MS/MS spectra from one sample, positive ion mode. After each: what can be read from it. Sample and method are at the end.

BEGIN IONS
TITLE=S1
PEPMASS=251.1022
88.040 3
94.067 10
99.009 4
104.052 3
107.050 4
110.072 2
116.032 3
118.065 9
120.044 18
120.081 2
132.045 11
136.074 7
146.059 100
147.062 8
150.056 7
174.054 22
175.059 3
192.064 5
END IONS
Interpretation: [M+H]+ of C12H14N2O4, probably 2-acetamido-4-(2-aminophenyl)-4-oxobutanoic acid, CC(=O)NC(CC(=O)c1ccccc1N)C(=O)O. Likely class: Organooxygen compounds. RT 166 s.
Chance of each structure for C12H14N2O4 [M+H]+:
- 0.85 2-acetamido-4-(2-aminophenyl)-4-oxobutanoic acid, CC(=O)NC(CC(=O)c1ccccc1N)C(=O)O
- 0.15 other
Fragment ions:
- m/z 192.064 C10H10NO3+ (*C(CC(=O)c1ccccc1N)C(=O)O)
- m/z 174.054 C10H8NO2+ (loss of C2H7NO2)
- m/z 150.056 C8H8NO2+ (loss of C4H7NO2)
- m/z 146.059 C9H8NO+ (loss of C3H7NO3)
- m/z 132.045 C8H6NO+ (loss of C4H9NO3)
- m/z 120.044 C7H6NO+ (*C(=O)c1ccccc1N)
- m/z 118.065 C8H8N+ (loss of C4H7NO4)

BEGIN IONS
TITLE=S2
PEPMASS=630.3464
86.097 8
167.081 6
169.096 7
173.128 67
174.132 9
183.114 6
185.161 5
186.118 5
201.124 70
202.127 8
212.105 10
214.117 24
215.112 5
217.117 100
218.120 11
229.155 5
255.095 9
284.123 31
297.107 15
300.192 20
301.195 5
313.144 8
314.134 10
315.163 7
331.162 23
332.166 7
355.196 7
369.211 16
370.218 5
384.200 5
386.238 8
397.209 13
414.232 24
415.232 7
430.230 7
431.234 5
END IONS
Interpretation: By mass alone: 167.081 C8H11N2O2+, 86.097 C5H12N+. RT 163 s.

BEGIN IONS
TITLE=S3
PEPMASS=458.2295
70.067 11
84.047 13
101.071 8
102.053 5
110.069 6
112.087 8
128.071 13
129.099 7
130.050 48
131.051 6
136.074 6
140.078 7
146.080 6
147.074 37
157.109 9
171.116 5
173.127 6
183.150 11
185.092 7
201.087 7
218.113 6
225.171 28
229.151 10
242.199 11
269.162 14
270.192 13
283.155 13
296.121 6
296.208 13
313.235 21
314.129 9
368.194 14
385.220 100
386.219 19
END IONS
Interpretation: By mass alone: 171.116 C13H15+, 130.050 C5H8NO3+, 112.087 C5H10N3+, 101.071 C4H9N2O+. RT 143 s.

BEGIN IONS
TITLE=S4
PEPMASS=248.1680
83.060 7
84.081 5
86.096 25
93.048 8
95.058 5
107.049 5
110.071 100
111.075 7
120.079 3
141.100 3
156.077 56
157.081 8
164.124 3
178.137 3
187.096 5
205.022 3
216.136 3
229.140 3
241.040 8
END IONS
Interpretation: By mass alone: 86.096 C5H12N+. RT 159 s.

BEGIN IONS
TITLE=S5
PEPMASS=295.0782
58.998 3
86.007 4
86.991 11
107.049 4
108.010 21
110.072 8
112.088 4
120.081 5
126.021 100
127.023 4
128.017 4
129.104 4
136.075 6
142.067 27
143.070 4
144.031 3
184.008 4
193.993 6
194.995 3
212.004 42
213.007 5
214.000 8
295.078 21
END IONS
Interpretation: C10H19N2O4S2+; most likely C10H18N2O4S2 as [M+H]+. No structure assigned. Likely class: Carboxylic acids and derivatives. RT 161 s.
Chance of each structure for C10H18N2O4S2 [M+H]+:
- 0.48 CCC(C)C1=NC(C(=O)NCCS(=O)(=O)O)CS1
- 0.52 other
Fragment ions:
- m/z 295.078 precursor
- m/z 212.004 C5H10NO4S2+ (loss of C5H9N)
- m/z 193.993 C5H8NO3S2+ (loss of C5H11NO)
- m/z 136.075 C8H10NO+ (loss of C2H9NO3S2)
- m/z 126.021 C2H8NO3S+ (loss of C8H11NOS)
- m/z 120.081 C8H10N+ (loss of C2H9NO4S2)
- m/z 108.010 C2H6NO2S+ (loss of C8H13NO2S)
- m/z 86.991 C3H3OS+

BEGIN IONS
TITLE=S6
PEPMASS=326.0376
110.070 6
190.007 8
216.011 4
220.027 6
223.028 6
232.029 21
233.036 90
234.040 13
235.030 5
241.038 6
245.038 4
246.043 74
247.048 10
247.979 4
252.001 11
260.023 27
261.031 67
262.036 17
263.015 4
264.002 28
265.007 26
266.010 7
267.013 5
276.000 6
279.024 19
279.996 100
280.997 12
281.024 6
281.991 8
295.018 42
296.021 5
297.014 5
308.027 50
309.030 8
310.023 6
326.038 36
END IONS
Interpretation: [M+H]+ of C11H11N5O3S2, probably Urothion, CSc1c(C(O)CO)sc2nc3nc(N)[nH]c(=O)c3nc12. RT 89 s.
Chance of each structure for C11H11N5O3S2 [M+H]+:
- 0.78 Urothion, CSc1c(C(O)CO)sc2nc3nc(N)[nH]c(=O)c3nc12
- 0.22 other
Fragment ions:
- m/z 326.038 precursor
- m/z 308.027 C11H10N5O2S2+ (loss of H2O)
- m/z 295.018 C10H9N5O2S2+•
- m/z 279.996 C9H6N5O2S2+ (loss of C2H6O)
- m/z 279.024 C10H9N5OS2+•
- m/z 276.000 C10H6N5OS2+ (loss of CH6O2)
- m/z 265.007 C9H7N5OS2+•
- m/z 261.031 C10H7N5O2S+•
- m/z 260.023 C10H6N5O2S+ (loss of CH6OS)
- m/z 252.001 C8H6N5OS2+ (loss of C3H6O2)
- m/z 246.043 C10H8N5OS+ (loss of CH4O2S)
- m/z 241.038 C8H9N4O3S+ (loss of C3H3NS)
- m/z 233.036 C9H7N5OS+•
- m/z 232.029 C9H6N5OS+ (loss of C2H6O2S)
- m/z 223.028 C8H7N4O2S+ (loss of C3H5NOS)
- m/z 110.070 C5H8N3+

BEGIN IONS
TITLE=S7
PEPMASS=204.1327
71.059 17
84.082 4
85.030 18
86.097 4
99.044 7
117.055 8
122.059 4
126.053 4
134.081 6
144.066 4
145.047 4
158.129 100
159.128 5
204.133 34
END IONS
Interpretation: Best ion formula, uncertain: C8H18N3O3+. RT 21 s.
Fragment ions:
- m/z 204.133 precursor
- m/z 158.129 C7H16N3O+ (loss of CH2O2)
- m/z 144.066 C6H10NO3+ (loss of C2H8N2)
- m/z 134.081 C5H12NO3+ (loss of C3H6N2)
- m/z 117.055 C5H9O3+ (loss of C3H9N3)
- m/z 99.044 C5H7O2+ (loss of C3H11N3O)

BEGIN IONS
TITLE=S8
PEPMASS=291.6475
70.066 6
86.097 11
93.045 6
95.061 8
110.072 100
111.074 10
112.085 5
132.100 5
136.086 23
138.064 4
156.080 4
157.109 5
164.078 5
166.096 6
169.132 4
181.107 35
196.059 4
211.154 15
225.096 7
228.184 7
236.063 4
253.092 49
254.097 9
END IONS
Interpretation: No annotation. RT 144 s.

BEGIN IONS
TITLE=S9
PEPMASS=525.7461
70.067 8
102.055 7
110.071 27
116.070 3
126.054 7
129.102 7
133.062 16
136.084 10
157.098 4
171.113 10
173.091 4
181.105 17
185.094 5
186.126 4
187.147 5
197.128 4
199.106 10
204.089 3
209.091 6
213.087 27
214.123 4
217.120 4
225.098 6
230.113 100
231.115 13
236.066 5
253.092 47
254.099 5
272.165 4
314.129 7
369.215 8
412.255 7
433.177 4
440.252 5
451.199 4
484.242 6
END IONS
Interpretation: By mass alone: 171.113 C8H15N2O2+, 110.071 C5H8N3+, 102.055 C4H8NO2+. RT 156 s.

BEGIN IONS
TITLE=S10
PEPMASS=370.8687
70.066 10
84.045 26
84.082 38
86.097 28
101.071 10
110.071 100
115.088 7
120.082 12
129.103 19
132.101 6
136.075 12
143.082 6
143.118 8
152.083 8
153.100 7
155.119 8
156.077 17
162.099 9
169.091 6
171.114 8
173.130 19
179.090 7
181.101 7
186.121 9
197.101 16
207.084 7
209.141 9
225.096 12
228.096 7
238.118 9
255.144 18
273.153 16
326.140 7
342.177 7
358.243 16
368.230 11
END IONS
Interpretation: By mass alone: 143.118 C7H15N2O+, 136.075 C8H10NO+, 101.071 C4H9N2O+, 86.097 C5H12N+. RT 163 s.

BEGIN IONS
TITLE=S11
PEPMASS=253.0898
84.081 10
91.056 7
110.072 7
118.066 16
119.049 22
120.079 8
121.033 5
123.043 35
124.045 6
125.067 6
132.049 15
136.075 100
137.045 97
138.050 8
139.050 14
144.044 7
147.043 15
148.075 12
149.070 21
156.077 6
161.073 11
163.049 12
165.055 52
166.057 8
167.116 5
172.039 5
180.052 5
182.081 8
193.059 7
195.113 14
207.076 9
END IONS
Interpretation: By mass alone: 139.050 C6H7N2O2+. RT 25 s.

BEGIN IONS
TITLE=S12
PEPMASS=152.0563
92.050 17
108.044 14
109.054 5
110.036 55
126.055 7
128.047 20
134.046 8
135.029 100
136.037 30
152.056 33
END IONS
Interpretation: Ion formula C5H6N5O+; adduct and structure open. This scan alone may not settle the call. RT 23 s.

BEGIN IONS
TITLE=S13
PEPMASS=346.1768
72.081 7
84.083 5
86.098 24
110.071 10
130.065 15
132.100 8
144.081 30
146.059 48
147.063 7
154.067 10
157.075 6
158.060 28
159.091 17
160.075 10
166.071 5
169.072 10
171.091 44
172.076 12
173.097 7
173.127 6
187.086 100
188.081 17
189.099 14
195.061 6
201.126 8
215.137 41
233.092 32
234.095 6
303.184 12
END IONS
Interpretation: C18H24N3O4+; most likely C18H23N3O4 as [M+H]+. No structure assigned. This scan alone may not settle the call. RT 141 s.
Fragment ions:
- m/z 233.092 C12H13N2O3+ (loss of C6H11NO)
- m/z 201.126 C14H17O+ (loss of C4H7N3O3)
- m/z 188.081 C10H10N3O+ (loss of C8H14O3)
- m/z 187.086 C11H11N2O+ (loss of C7H13NO3)
- m/z 172.076 C11H10NO+ (loss of C7H14N2O3)
- m/z 171.091 C11H11N2+ (loss of C7H13NO4)
- m/z 160.075 C10H10NO+ (loss of C8H14N2O3)
- m/z 159.091 C10H11N2+ (loss of C8H13NO4)
- m/z 158.060 C10H8NO+ (loss of C8H16N2O3)
- m/z 157.075 C10H9N2+ (loss of C8H15NO4)
- m/z 146.059 C9H8NO+
- m/z 144.081 C10H10N+
- m/z 130.065 C9H8N+
- m/z 110.071 C5H8N3+
- m/z 72.081 C4H10N+

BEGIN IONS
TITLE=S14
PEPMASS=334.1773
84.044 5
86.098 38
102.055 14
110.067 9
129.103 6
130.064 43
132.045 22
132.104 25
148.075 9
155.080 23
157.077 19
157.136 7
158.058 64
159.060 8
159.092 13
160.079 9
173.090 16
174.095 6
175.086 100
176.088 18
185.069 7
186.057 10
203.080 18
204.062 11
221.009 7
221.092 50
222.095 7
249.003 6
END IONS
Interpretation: By mass alone: 159.092 C10H11N2+, 130.064 C9H8N+, 129.103 C6H13N2O+, 102.055 C4H8NO2+, 84.044 C4H6NO+. RT 68 s.

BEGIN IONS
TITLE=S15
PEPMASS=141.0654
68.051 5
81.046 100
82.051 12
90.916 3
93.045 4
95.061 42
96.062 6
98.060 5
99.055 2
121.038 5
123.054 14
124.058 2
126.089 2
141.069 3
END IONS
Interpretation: Precursor loses H2O to 123.054, CH2O2 to 95.061. By mass alone: 95.061 C5H7N2+. RT 16 s.

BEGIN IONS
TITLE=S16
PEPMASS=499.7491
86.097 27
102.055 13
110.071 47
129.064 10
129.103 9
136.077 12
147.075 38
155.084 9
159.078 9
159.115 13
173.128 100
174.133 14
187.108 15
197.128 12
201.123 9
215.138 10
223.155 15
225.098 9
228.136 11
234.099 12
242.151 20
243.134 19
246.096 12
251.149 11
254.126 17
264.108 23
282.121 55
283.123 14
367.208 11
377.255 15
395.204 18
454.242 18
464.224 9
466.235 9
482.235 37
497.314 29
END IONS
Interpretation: By mass alone: 110.071 C5H8N3+, 102.055 C4H8NO2+. RT 166 s.

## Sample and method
Source: Mus musculus
Acquired on: impact
Sample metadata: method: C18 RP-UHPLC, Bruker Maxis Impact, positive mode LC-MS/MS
